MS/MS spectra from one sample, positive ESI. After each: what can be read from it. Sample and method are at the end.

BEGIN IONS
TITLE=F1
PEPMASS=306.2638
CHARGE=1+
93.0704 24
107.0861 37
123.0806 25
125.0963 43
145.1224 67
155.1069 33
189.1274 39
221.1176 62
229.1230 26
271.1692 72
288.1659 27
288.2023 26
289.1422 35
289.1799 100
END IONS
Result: Best ion formula, uncertain: C16H36NO4+. This scan alone may not settle the call. Some main peaks are unassigned, so the spectrum may be mixed. RT 9.4 min.

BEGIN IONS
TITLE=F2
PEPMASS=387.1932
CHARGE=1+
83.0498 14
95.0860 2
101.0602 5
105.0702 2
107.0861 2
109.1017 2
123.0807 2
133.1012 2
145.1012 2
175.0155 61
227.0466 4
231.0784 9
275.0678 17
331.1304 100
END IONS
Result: Best ion formula, uncertain: C21H27N2O5+. Confidence 0.75. RT 9.6 min.
Assigned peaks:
- m/z 83.0498 C5H7O+
- m/z 101.0602 C5H9O2+
- m/z 227.0466 C12H7N2O3+
- m/z 275.0678 C13H11N2O5+
- m/z 331.1304 C17H19N2O5+ loss of C4H8

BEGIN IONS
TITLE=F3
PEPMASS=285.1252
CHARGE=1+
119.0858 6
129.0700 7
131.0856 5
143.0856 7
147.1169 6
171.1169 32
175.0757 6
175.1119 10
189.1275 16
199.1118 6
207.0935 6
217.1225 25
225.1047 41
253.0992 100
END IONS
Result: Best ion formula, uncertain: C15H22ClO3+. Confidence 0.64. RT 9.6 min.
Assigned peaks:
- m/z 119.0858 C9H11+
- m/z 129.0700 C10H9+
- m/z 131.0856 C10H11+
- m/z 143.0856 C11H11+
- m/z 147.1169 C11H15+
- m/z 171.1169 C13H15+
- m/z 175.1119 C12H15O+
- m/z 189.1275 C13H17O+ loss of C2H5ClO2
- m/z 199.1118 C14H15O+ loss of CH7ClO2
- m/z 207.0935 C13H16Cl+ loss of C2H6O3
- m/z 217.1225 C14H17O2+ loss of CH5ClO
- m/z 225.1047 C13H18ClO+ loss of C2H4O2
- m/z 253.0992 C14H18ClO2+ loss of CH4O

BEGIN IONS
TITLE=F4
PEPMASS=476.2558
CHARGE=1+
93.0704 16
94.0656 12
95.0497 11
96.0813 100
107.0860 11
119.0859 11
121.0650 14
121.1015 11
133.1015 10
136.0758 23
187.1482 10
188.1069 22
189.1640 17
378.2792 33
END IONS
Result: Losses from the precursor: H3PO4 to 378.2792. By mass alone: 136.0758 C8H10NO+, 121.1015 C9H13+, 121.0650 C8H9O+, 119.0859 C9H11+, 107.0860 C8H11+, 96.0813 C6H10N+, 95.0497 C6H7O+, 94.0656 C6H8N+, 93.0704 C7H9+. Commonly read as 136.0758 (tyrosine immonium), though other structures fit. Candidate ion formulas, none certain: C26H39NO5P+ 0.37. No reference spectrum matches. RT 9.5 min.

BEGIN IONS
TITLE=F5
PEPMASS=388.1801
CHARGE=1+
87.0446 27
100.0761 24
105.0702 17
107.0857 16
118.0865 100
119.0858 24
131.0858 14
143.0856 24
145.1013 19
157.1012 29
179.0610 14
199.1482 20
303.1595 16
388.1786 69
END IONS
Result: By mass alone: 157.1012 C12H13+, 143.0856 C11H11+, 131.0858 C10H11+, 119.0858 C9H11+, 118.0865 C5H12NO2+, 107.0857 C8H11+, 105.0702 C8H9+, 100.0761 C5H10NO+, 87.0446 C4H7O2+. No formula scored well. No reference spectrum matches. RT 9.4 min.

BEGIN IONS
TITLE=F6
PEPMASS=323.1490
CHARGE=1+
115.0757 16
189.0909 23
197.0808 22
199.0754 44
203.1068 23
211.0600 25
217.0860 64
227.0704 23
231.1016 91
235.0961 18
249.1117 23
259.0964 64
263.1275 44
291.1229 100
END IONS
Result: [M+H]+ of C17H22O6; a weak lead is COC(=O)CCC(C)=CCC1=C(C)C(=O)C(OC)=C(OC)C1=O or something close to it. Confidence 0.51. RT 9.5 min.
Chance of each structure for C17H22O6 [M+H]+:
- 0.35 COC(=O)CCC(C)=CCC1=C(C)C(=O)C(OC)=C(OC)C1=O
- 0.03 COC(=O)C1CCC(C2=C(C)C(=O)C(OC)=C(OC)C2=O)CC1
- 0.62 something else
Assigned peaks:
- m/z 115.0757 C6H11O2+
- m/z 189.0909 C12H13O2+
- m/z 197.0808 C10H13O4+
- m/z 203.1068 C13H15O2+
- m/z 211.0600 C10H11O5+
- m/z 217.0860 C13H13O3+
- m/z 227.0704 C14H11O3+ loss of C3H12O3
- m/z 231.1016 C14H15O3+ loss of C3H8O3
- m/z 259.0964 C15H15O4+ loss of C2H8O2
- m/z 291.1229 C16H19O5+ loss of CH4O

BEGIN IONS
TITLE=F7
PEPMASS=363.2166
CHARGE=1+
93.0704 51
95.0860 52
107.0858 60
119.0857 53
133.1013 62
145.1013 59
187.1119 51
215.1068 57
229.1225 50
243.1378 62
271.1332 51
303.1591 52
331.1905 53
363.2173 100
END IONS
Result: Ion C21H31O5+, likely [M+H]+ of C21H30O5; structure open. Confidence 0.81. RT 9.5 min.
Assigned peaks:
- m/z 93.0704 C7H9+
- m/z 95.0860 C7H11+
- m/z 107.0858 C8H11+
- m/z 119.0857 C9H11+
- m/z 187.1119 C13H15O+
- m/z 215.1068 C14H15O2+
- m/z 229.1225 C15H17O2+
- m/z 243.1378 C16H19O2+
- m/z 303.1591 C18H23O4+ loss of C3H8O
- m/z 331.1905 C20H27O4+ loss of CH4O
- m/z 363.2173 precursor

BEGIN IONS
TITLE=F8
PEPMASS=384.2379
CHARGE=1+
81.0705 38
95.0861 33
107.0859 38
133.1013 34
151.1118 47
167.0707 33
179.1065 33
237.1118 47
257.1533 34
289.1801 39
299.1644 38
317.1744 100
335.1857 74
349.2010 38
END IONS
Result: Ion C20H34NO6+, likely [M+NH4]+ of C20H30O6; structure open. Confidence 0.96. RT 9.7 min.
Assigned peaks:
- m/z 81.0705 C6H9+
- m/z 95.0861 C7H11+
- m/z 107.0859 C8H11+
- m/z 151.1118 C10H15O+
- m/z 167.0707 C9H11O3+
- m/z 179.1065 C11H15O2+
- m/z 289.1801 C18H25O3+ loss of C2H9NO3
- m/z 299.1644 C19H23O3+ loss of CH11NO3
- m/z 335.1857 C19H27O5+ loss of CH7NO
- m/z 349.2010 C20H29O5+ loss of H2O + NH3

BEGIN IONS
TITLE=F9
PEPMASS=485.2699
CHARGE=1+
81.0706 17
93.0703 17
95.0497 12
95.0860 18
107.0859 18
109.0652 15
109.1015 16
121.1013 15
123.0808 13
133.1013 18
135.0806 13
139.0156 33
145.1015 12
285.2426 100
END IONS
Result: By mass alone: 135.0806 C9H11O+, 123.0808 C8H11O+, 121.1013 C9H13+, 109.1015 C8H13+, 109.0652 C7H9O+, 107.0859 C8H11+, 95.0860 C7H11+, 95.0497 C6H7O+, 93.0703 C7H9+, 81.0706 C6H9+. No formula scored well. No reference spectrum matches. RT 9.7 min.

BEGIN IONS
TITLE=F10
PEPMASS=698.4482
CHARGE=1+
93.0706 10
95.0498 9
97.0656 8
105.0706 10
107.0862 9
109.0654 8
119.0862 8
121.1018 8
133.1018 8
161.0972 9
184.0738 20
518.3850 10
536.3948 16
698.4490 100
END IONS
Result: Losses from the precursor: C6H12O6 to 518.3850. By mass alone: 121.1018 C9H13+, 119.0862 C9H11+, 109.0654 C7H9O+, 107.0862 C8H11+, 105.0706 C8H9+, 97.0656 C6H9O+, 95.0498 C6H7O+, 93.0706 C7H9+. No formula scored well. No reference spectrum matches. RT 9.5 min.

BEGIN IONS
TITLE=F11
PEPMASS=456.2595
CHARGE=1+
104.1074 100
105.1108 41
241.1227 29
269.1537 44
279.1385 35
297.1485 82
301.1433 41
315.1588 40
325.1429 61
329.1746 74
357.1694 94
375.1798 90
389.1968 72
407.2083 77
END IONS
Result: Composition C23H38NO8+; not identified further. RT 9.8 min.

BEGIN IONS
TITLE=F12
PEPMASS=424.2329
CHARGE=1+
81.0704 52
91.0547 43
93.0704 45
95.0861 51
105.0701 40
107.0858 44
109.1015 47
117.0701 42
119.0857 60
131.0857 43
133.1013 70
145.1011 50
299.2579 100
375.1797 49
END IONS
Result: Ion C22H34NO7+, likely [M+NH4]+ of C22H30O7; structure open. Likely class: Prenol lipids. Confidence 0.98. RT 9.7 min.
Assigned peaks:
- m/z 81.0704 C6H9+
- m/z 91.0547 C7H7+
- m/z 93.0704 C7H9+
- m/z 95.0861 C7H11+
- m/z 105.0701 C8H9+
- m/z 107.0858 C8H11+
- m/z 109.1015 C8H13+
- m/z 117.0701 C9H9+
- m/z 119.0857 C9H11+
- m/z 131.0857 C10H11+

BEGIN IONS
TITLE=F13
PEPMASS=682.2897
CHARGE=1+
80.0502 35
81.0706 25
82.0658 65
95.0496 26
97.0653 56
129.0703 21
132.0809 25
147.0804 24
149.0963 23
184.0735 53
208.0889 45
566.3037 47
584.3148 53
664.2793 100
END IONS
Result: Losses from the precursor: H3PO4 to 584.3148. By mass alone: 149.0963 C10H13O+, 132.0809 C9H10N+, 129.0703 C10H9+, 97.0653 C6H9O+, 95.0496 C6H7O+, 82.0658 C5H8N+, 81.0706 C6H9+, 80.0502 C5H6N+. No formula scored well. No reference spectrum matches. RT 9.6 min.

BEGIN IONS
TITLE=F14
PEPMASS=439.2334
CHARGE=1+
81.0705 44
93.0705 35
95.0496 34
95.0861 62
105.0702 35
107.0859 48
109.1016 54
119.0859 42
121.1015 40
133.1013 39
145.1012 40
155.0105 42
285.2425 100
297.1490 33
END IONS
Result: Best ion formula, uncertain: C23H35O8+. This ion alone may not settle the call. Confidence 0.60. RT 9.8 min.
Assigned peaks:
- m/z 81.0705 C6H9+
- m/z 93.0705 C7H9+
- m/z 95.0496 C6H7O+
- m/z 95.0861 C7H11+
- m/z 105.0702 C8H9+
- m/z 107.0859 C8H11+
- m/z 109.1016 C8H13+
- m/z 119.0859 C9H11+
- m/z 121.1015 C9H13+

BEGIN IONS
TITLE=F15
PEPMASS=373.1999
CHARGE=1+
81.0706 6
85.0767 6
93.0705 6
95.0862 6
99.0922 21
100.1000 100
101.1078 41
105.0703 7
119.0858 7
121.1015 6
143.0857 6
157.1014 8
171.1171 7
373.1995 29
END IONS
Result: Best ion formula, uncertain: C22H29O5+. This scan alone may not settle the call. Some main peaks are unassigned, so the spectrum may be mixed. RT 9.8 min.

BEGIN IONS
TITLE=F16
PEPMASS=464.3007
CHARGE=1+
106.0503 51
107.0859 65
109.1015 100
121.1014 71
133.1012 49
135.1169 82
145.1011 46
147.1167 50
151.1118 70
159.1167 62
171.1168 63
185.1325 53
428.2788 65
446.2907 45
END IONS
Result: Ion C26H42NO6+, likely [M+H]+ of C26H41NO6; structure open. Confidence 0.89. RT 9.4 min.
Assigned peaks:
- m/z 106.0503 C3H8NO3+
- m/z 107.0859 C8H11+
- m/z 109.1015 C8H13+
- m/z 121.1014 C9H13+
- m/z 135.1169 C10H15+
- m/z 147.1167 C11H15+
- m/z 151.1118 C10H15O+
- m/z 159.1167 C12H15+
- m/z 171.1168 C13H15+
- m/z 185.1325 C14H17+
- m/z 446.2907 C26H40NO5+ loss of H2O

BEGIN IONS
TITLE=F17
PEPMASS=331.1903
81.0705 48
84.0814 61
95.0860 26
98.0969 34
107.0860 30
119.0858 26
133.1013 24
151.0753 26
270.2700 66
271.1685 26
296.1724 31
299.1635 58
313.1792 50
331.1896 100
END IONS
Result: By mass alone: 119.0858 C9H11+, 107.0860 C8H11+, 98.0969 C6H12N+, 95.0860 C7H11+, 84.0814 C5H10N+, 81.0705 C6H9+. Commonly read as 84.0814 (lysine or pipecolate immonium), though other structures fit. No formula scored well. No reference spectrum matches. RT 9.7 min.

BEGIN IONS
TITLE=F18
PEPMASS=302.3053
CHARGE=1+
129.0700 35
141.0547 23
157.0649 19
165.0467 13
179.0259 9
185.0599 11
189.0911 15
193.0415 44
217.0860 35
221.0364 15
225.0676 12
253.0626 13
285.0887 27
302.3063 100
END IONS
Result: Ion C18H40NO2+, likely [M+NH4]+ of C18H36O2; structure open. Some main peaks are unassigned, so the spectrum may be mixed. RT 9.7 min.

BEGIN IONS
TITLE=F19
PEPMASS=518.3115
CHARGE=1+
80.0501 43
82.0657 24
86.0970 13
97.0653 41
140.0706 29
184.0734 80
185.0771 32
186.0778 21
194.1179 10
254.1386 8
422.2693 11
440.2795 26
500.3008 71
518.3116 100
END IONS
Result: By mass alone: 97.0653 C6H9O+, 86.0970 C5H12N+, 82.0657 C5H8N+, 80.0501 C5H6N+. No formula scored well. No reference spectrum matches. RT 9.4 min.

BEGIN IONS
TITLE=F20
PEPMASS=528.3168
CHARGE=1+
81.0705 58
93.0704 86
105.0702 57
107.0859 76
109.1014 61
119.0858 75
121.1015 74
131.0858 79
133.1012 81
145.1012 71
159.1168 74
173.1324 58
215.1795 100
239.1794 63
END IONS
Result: Best ion formula, uncertain: C27H46NO9+. Confidence 0.60. RT 9.7 min.
Assigned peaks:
- m/z 81.0705 C6H9+
- m/z 93.0704 C7H9+
- m/z 105.0702 C8H9+
- m/z 107.0859 C8H11+
- m/z 109.1014 C8H13+
- m/z 119.0858 C9H11+
- m/z 121.1015 C9H13+
- m/z 131.0858 C10H11+
- m/z 159.1168 C12H15+
- m/z 173.1324 C13H17+
- m/z 215.1795 C16H23+
- m/z 239.1794 C18H23+

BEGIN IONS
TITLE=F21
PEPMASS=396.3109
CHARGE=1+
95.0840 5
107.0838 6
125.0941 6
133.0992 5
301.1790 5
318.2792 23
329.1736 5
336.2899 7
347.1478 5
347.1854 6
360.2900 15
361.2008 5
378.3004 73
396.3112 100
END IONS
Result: Composition C23H42NO4+; not identified further. This scan alone may not settle the call. Confidence 0.95. RT 9.6 min.
Assigned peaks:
- m/z 318.2792 C21H36NO+ loss of C2H6O3
- m/z 336.2899 C21H38NO2+ loss of C2H4O2
- m/z 360.2900 C23H38NO2+ loss of 2 H2O
- m/z 378.3004 C23H40NO3+ loss of H2O
- m/z 396.3112 precursor

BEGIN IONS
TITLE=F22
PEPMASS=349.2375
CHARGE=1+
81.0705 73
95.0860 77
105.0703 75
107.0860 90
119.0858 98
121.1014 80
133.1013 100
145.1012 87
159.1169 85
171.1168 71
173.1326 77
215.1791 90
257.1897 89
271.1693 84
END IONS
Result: Ion C21H33O4+, likely [M+H]+ of C21H32O4; structure open. Confidence 0.83. RT 9.7 min.
Assigned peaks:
- m/z 81.0705 C6H9+
- m/z 95.0860 C7H11+
- m/z 105.0703 C8H9+
- m/z 107.0860 C8H11+
- m/z 119.0858 C9H11+
- m/z 121.1014 C9H13+
- m/z 159.1169 C12H15+
- m/z 171.1168 C13H15+
- m/z 173.1326 C13H17+
- m/z 271.1693 C18H23O2+ loss of C3H10O2

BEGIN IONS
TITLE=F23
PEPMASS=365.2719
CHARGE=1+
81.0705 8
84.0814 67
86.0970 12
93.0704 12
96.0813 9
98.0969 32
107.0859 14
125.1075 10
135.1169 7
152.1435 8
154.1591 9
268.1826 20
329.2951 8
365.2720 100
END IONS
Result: By mass alone: 154.1591 C10H20N+, 152.1435 C10H18N+, 135.1169 C10H15+, 125.1075 C7H13N2+, 107.0859 C8H11+, 98.0969 C6H12N+, 96.0813 C6H10N+, 93.0704 C7H9+, 86.0970 C5H12N+, 84.0814 C5H10N+, 81.0705 C6H9+. Commonly read as 86.0970 (leucine or isoleucine immonium), 84.0814 (lysine or pipecolate immonium), though other structures fit. No formula scored well. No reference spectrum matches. RT 9.6 min.

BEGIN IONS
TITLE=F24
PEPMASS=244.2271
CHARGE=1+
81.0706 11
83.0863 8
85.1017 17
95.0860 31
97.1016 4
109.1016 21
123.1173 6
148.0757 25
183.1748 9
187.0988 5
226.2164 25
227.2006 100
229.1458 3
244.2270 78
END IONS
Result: [M+H]+ of C14H29NO2; a weak lead is N-lauroylethanolamine, CCCCCCCCCCCC(=O)NCCO or something close to it. Likely class: Organonitrogen compounds. Confidence 0.70. RT 9.8 min.
Assigned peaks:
- m/z 81.0706 C6H9+
- m/z 83.0863 C6H11+
- m/z 85.1017 C6H13+
- m/z 95.0860 C7H11+
- m/z 97.1016 C7H13+
- m/z 109.1016 C8H13+
- m/z 123.1173 C9H15+
- m/z 183.1748 C12H23O+ loss of C2H7NO
- m/z 226.2164 C14H28NO+ loss of H2O
- m/z 227.2006 C14H27O2+ loss of NH3
- m/z 244.2270 precursor

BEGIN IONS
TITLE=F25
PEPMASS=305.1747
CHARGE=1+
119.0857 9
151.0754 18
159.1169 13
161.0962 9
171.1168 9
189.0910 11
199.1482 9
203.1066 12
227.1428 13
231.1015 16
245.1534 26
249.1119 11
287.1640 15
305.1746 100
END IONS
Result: Composition C18H25O4+; not identified further. Confidence 1.00. RT 9.4 min.
Assigned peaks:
- m/z 119.0857 C9H11+
- m/z 151.0754 C9H11O2+
- m/z 159.1169 C12H15+
- m/z 161.0962 C11H13O+
- m/z 171.1168 C13H15+
- m/z 189.0910 C12H13O2+
- m/z 199.1482 C15H19+
- m/z 203.1066 C13H15O2+
- m/z 227.1428 C16H19O+ loss of C2H6O3
- m/z 231.1015 C14H15O3+ loss of C4H10O
- m/z 305.1746 precursor

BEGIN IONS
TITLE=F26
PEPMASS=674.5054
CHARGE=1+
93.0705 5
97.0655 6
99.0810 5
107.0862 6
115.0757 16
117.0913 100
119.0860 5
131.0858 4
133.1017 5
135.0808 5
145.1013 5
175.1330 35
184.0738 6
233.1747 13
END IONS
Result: Tentatively PPG (11), CC(O)COC(C)COC(C)COC(C)COC(C)COC(C)COC(C)COC(C)COC(C)COC(C)COC(C)CO (C33H68O12, [M+NH4]+). Likely class: Organooxygen compounds. Confidence 0.67. RT 9.6 min.
Chance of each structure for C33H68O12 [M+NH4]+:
- 0.67 PPG (11), CC(O)COC(C)COC(C)COC(C)COC(C)COC(C)COC(C)COC(C)COC(C)COC(C)COC(C)CO
- 0.33 something else
Assigned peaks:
- m/z 93.0705 C7H9+
- m/z 97.0655 C6H9O+
- m/z 99.0810 C6H11O+
- m/z 107.0862 C8H11+
- m/z 115.0757 C6H11O2+
- m/z 117.0913 C6H13O2+
- m/z 119.0860 C9H11+
- m/z 131.0858 C10H11+
- m/z 135.0808 C9H11O+
- m/z 175.1330 C9H19O3+
- m/z 233.1747 C12H25O4+

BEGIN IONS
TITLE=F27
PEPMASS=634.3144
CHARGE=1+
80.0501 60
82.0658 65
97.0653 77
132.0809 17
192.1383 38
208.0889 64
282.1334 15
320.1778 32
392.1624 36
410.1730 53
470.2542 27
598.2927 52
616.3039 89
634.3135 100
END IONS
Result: Candidate ion formulas, none certain: C33H49NO9P+ 0.74. Top candidate: [M+H]+ of C33H48NO9P. Assuming C33H49NO9P+: main product ions: 616.3039 C33H47NO8P+, 598.2927 C33H45NO7P+, 410.1730 C20H29NO6P+, 392.1624 C20H27NO5P+, 192.1383 C12H18NO+, 132.0809 C9H10N+, 97.0653 C6H9O+, 82.0658 C5H8N+, 80.0501 C5H6N+. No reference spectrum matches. RT 9.5 min.

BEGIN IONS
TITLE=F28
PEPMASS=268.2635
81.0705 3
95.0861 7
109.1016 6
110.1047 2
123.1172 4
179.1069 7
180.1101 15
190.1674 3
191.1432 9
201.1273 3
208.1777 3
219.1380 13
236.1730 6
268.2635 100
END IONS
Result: Composition C17H34NO+; not identified further. This scan alone may not settle the call. RT 9.6 min.

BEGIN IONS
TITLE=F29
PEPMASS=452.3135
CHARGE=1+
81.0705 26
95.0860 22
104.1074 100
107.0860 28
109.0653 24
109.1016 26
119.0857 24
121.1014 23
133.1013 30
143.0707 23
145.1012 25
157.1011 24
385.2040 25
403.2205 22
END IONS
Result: Ion C22H47NO6P+, likely [M+H]+ of C22H46NO6P; structure open. Likely class: Glycerophospholipids. This scan alone may not settle the call. Confidence 0.76. RT 9.6 min.
Assigned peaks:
- m/z 81.0705 C6H9+
- m/z 95.0860 C7H11+
- m/z 104.1074 C5H14NO+
- m/z 107.0860 C8H11+
- m/z 109.0653 C7H9O+
- m/z 109.1016 C8H13+
- m/z 119.0857 C9H11+
- m/z 121.1014 C9H13+
- m/z 143.0707 C7H11O3+
- m/z 157.1011 C12H13+

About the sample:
Source given for the study: environmental samples
Acquired on: Q Exactive
Preparation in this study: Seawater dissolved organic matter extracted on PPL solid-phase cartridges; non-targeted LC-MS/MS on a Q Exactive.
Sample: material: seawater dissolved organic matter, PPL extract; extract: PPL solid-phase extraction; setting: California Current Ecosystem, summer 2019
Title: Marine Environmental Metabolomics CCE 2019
